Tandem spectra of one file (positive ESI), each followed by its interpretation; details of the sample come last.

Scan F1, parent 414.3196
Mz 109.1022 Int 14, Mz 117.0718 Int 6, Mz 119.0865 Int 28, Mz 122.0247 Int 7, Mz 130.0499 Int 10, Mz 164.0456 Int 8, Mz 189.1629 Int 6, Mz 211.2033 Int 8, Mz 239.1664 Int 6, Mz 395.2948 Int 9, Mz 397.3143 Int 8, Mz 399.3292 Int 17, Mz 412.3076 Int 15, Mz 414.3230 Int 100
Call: Tentative composition C23H44NO5+. This scan alone may not settle the call. Eluted at 402 s.

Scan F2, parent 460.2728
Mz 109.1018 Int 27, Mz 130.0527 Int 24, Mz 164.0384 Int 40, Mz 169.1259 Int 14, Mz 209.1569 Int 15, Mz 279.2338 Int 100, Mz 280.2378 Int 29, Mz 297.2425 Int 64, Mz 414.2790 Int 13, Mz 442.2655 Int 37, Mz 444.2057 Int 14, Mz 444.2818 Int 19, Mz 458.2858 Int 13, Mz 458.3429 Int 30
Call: Tentative composition C23H42NO6S+. Confidence 0.83. Eluted at 396 s.
Peak formulas, by exact mass: m/z 442.2655 C23H40NO5S+ (loss of H2O); m/z 297.2425 C18H33O3+ (loss of C5H9NO3S); m/z 279.2338 C18H31O2+ (loss of C5H11NO4S); m/z 164.0384 C5H10NO3S+; m/z 109.1018 C8H13+

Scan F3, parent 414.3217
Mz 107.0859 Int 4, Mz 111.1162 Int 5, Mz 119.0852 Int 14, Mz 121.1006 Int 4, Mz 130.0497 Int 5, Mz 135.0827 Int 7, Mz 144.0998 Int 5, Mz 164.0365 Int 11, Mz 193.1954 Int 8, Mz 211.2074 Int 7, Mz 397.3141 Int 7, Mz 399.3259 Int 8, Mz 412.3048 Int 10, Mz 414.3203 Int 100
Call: Tentative composition C23H44NO5+. This scan alone may not settle the call. Eluted at 399 s.

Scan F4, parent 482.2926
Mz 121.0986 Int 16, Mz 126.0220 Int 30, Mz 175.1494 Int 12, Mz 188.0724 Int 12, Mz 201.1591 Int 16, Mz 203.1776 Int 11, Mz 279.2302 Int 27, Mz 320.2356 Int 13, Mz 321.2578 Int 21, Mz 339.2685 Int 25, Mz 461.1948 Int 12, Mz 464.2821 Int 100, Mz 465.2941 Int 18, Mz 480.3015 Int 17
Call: Mass differences fit H2O to 464.2821. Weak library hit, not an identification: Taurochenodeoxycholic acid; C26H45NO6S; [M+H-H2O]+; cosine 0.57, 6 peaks. Eluted at 394 s.

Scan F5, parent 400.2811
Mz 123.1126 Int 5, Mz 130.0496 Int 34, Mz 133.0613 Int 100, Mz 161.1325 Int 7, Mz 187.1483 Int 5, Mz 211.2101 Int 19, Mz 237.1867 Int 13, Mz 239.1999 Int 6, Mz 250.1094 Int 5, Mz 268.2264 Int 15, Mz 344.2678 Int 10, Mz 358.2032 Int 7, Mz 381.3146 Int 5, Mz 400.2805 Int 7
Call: [M+H]+ of C20H37N3O5; a weak lead is CCCCCCCCCCCCCC(=O)NCC(=O)NC(CC(N)=O)C(=O)O or something close to it. This scan alone may not settle the call. Confidence 0.60. Eluted at 400 s.
Ranked candidates for C20H37N3O5 [M+H]+: 0.60 CCCCCCCCCCCCCC(=O)NCC(=O)NC(CC(N)=O)C(=O)O; 0.40 none of these
Peak formulas, by exact mass: m/z 400.2805 C20H38N3O5+ precursor; m/z 268.2264 C16H30NO2+ (loss of C4H8N2O3); m/z 239.1999 C15H27O2+ (loss of C5H11N3O3); m/z 237.1867 C15H25O2+ (loss of C5H13N3O3); m/z 187.1483 C14H19+; m/z 161.1325 C12H17+; m/z 133.0613 C4H9N2O3+; m/z 130.0496 C5H8NO3+

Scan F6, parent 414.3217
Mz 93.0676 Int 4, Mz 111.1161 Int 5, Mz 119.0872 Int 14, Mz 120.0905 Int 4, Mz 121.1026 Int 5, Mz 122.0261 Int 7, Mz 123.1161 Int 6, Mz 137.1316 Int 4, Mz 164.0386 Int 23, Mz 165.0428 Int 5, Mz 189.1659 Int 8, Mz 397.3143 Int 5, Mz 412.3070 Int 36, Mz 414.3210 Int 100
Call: Ion formula C23H44NO5+; adduct and structure open. This scan alone may not settle the call. Eluted at 395 s.

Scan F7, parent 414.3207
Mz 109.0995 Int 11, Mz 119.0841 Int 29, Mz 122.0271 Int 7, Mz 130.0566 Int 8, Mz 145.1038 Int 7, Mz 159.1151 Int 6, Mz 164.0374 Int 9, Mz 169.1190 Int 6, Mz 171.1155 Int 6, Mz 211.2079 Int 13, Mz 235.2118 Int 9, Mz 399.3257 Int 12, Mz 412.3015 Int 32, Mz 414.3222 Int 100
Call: Tentative composition C23H44NO5+. This scan alone may not settle the call. Eluted at 401 s.

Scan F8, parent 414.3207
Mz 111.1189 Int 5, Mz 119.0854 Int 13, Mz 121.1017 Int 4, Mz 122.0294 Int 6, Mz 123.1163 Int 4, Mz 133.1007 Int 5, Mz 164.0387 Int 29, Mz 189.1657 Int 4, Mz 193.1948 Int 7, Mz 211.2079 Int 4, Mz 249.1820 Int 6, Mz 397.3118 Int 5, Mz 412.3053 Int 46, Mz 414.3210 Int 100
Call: Ion formula C23H44NO5+; adduct and structure open. This scan alone may not settle the call. Eluted at 394 s.

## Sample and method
Organism or sample type: Mus musculus
Instrument: maXis
Preparation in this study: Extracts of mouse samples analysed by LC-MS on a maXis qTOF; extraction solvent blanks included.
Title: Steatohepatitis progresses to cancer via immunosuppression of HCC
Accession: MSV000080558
